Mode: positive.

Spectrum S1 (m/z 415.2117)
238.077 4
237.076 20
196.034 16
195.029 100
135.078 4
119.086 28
C24H31O6+; most likely C24H30O6 as [M+H]+. No structure assigned. tR 6.4 min.
Chance of each structure for C24H30O6 [M+H]+: CC(=O)Oc1c(OCC=C(C)CCC=C(C)C)c2c(OC(C)C)cccc2oc1=O (0.12); CC(=O)Oc1c(OC(C)C)c2ccc(OCC=C(C)CCC=C(C)C)cc2oc1=O (0.05); CC(=O)Oc1c(OCC=C(C)CCC=C(C)C)c2cccc(OC(C)C)c2oc1=O (0.05); CC(=O)Oc1c(OCC=C(C)CCC=C(C)C)c2ccc(OC(C)C)cc2oc1=O (0.05); not listed (0.73)
Assigned peaks: 237.076 = C12H13O5+; 195.029 = C9H7O5+; 119.086 = C9H11+

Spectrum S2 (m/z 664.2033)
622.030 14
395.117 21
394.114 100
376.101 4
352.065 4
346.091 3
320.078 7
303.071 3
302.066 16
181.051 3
Tentative formulas, best first: C34H34NO13+ (score 0.32, explains 84%). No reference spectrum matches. tR 6.7 min.

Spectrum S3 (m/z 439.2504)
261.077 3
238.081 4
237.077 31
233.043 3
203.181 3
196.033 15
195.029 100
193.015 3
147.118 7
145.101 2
Tentative composition C27H35O5+. tR 6.7 min.
Assigned peaks: 237.077 = C12H13O5+; 195.029 = C9H7O5+; 147.118 = C11H15+

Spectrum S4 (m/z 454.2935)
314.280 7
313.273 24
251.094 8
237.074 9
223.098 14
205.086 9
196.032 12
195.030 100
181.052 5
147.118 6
Tentative composition C21H45NO7P+. This scan alone may not settle the call. tR 7.0 min.

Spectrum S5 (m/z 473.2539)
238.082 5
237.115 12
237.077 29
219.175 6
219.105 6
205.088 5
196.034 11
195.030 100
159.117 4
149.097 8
C27H37O7+; most likely C27H36O7 as [M+H]+. No structure assigned. tR 7.0 min.
Chance of each structure for C27H36O7 [M+H]+: CC(=O)CCC1C(C2C(=O)CCC2C(CC(C)C)c2c(O)c(C=O)c(O)c(C=O)c2O)C1(C)C (0.21); CC(=O)CCC1C(C2C(=O)CCC2(C)C(c2c(O)c(C=O)c(O)c(C=O)c2O)C(C)C)C1(C)C (0.11); not listed (0.68)
Assigned peaks: 237.077 = C12H13O5+; 219.175 = C15H23O+; 195.030 = C9H7O5+; 159.117 = C12H15+; 149.097 = C10H13O+

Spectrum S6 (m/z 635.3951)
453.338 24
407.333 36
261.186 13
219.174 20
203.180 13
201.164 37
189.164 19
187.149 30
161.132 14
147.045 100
Tentatively CC1(C)CCC2(C(=O)O)CCC3(C)C(=CCC4C5(C)CC(O)C(O)C(C)(COC(=O)C=Cc6ccc(O)cc6)C5CCC43C)C2C1 or a related isomer (C39H54O7, [M+H]+). tR 7.0 min.
Chance of each structure for C39H54O7 [M+H]+: 3-O-Coumaroylarjunolic acid, CC1(C)CCC2(C(=O)O)CCC3(C)C(=CCC4C5(C)CC(O)C(OC(=O)C=Cc6ccc(O)cc6)C(C)(CO)C5CCC43C)C2C1 (0.07); 3-O-trans-p-coumaroyltormentic acid, CC1CCC2(C(=O)O)CCC3(C)C(=CCC4C5(C)CC(O)C(OC(=O)C=Cc6ccc(O)cc6)C(C)(C)C5CCC43C)C2C1(C)O (0.05); 3-O-Coumaroylasiatic acid, CC1CCC2(C(=O)O)CCC3(C)C(=CCC4C5(C)CC(O)C(OC(=O)C=Cc6ccc(O)cc6)C(C)(CO)C5CCC43C)C2C1C (0.04); CC1(C)CCC2(C(=O)O)CCC3(C)C(=CCC4C5(C)CC(O)C(O)C(C)(COC(=O)C=Cc6ccc(O)cc6)C5CCC43C)C2C1 (0.04); not listed (0.80)
Assigned peaks: 453.338 = C30H45O3+; 407.333 = C29H43O+; 261.186 = C17H25O2+; 219.174 = C15H23O+; 203.180 = C15H23+; 201.164 = C15H21+; 189.164 = C14H21+; 187.149 = C14H19+; 161.132 = C12H17+; 147.045 = C9H7O2+

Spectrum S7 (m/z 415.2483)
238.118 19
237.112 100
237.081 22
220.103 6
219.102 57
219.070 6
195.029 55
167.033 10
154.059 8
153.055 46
Tentative composition C25H35O5+. tR 7.2 min.
Assigned peaks: 237.112 = C13H17O4+; 219.102 = C13H15O3+; 195.029 = C9H7O5+; 153.055 = C8H9O3+

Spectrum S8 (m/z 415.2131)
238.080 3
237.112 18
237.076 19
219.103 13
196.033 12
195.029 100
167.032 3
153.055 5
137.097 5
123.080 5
C24H31O6+; most likely C24H30O6 as [M+H]+. No structure assigned. tR 7.2 min.
Chance of each structure for C24H30O6 [M+H]+: CC(=O)Oc1c(OCC=C(C)CCC=C(C)C)c2c(OC(C)C)cccc2oc1=O (0.15); CC(=O)Oc1c(OCC=C(C)CCC=C(C)C)c2ccc(OC(C)C)cc2oc1=O (0.08); CC(=O)Oc1c(OC(C)C)c(=O)oc2cc(OCC=C(C)CCC=C(C)C)ccc12 (0.07); CC(=O)Oc1cccc2oc(=O)c(OCC=C(C)CCC=C(C)C)c(OC(C)C)c12 (0.05); CC(=O)Oc1c(OCC=C(C)CCC=C(C)C)c(=O)oc2cccc(OC(C)C)c12 (0.03); not listed (0.62)
Assigned peaks: 237.112 = C13H17O4+; 237.076 = C12H13O5+; 219.103 = C13H15O3+; 195.029 = C9H7O5+; 153.055 = C8H9O3+; 137.097 = C9H13O+; 123.080 = C8H11O+

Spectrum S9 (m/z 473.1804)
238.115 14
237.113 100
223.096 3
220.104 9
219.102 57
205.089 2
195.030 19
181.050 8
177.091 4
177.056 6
Tentative composition C25H29O9+. tR 7.3 min.
Assigned peaks: 237.113 = C13H17O4+; 219.102 = C13H15O3+; 195.030 = C9H7O5+; 181.050 = C9H9O4+; 177.091 = C11H13O2+

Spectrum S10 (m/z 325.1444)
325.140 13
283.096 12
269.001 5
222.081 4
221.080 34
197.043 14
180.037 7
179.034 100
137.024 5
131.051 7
Tentative composition C20H21O4+. tR 7.4 min.
Assigned peaks: 179.034 = C9H7O4+; 137.024 = C7H5O3+

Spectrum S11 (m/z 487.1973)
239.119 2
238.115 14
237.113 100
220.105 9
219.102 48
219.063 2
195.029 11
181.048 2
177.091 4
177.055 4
Tentative composition C26H31O9+. tR 7.4 min.
Assigned peaks: 237.113 = C13H17O4+; 219.102 = C13H15O3+; 195.029 = C9H7O5+

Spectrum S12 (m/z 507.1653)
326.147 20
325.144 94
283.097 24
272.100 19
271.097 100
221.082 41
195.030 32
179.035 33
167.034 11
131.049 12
Tentative formulas, best first: C20H31N2O11S+ (score 0.12, explains 96%). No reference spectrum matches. tR 7.4 min.

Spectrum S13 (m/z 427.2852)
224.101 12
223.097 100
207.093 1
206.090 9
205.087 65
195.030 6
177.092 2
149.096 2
Tentative composition C27H39O4+. tR 7.5 min.
Assigned peaks: 223.097 = C12H15O4+; 205.087 = C12H13O3+

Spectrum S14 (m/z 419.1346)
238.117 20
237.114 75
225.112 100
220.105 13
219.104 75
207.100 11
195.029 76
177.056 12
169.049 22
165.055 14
Tentative composition C21H23O9+. tR 7.5 min.
Assigned peaks: 237.114 = C13H17O4+; 225.112 = C12H17O4+; 195.029 = C9H7O5+; 177.056 = C10H9O3+; 169.049 = C8H9O4+; 165.055 = C9H9O3+

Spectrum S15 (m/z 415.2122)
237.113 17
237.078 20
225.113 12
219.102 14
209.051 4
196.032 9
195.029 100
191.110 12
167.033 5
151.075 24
C24H31O6+; most likely C24H30O6 as [M+H]+. No structure assigned. tR 7.6 min.
Chance of each structure for C24H30O6 [M+H]+: CC(=O)Oc1c(OCC=C(C)CCC=C(C)C)c2c(OC(C)C)cccc2oc1=O (0.15); CC(=O)Oc1c(OCC=C(C)CCC=C(C)C)c2ccc(OC(C)C)cc2oc1=O (0.08); CC(=O)Oc1c(OC(C)C)c(=O)oc2cc(OCC=C(C)CCC=C(C)C)ccc12 (0.07); CC(=O)Oc1cccc2oc(=O)c(OCC=C(C)CCC=C(C)C)c(OC(C)C)c12 (0.05); CC(=O)Oc1c(OCC=C(C)CCC=C(C)C)c(=O)oc2cccc(OC(C)C)c12 (0.03); not listed (0.62)
Assigned peaks: 237.113 = C13H17O4+; 225.113 = C12H17O4+; 219.102 = C13H15O3+; 195.029 = C9H7O5+; 151.075 = C9H11O2+

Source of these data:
Source given for the study: food metagenome
Instrument: maXis
Preparation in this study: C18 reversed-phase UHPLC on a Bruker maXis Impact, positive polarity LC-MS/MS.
Method: maXis Impact C18 RP-UHPLC positive mode
Setting: food
Material: strawberry guava
Data set: GFOP CMI workshop test data
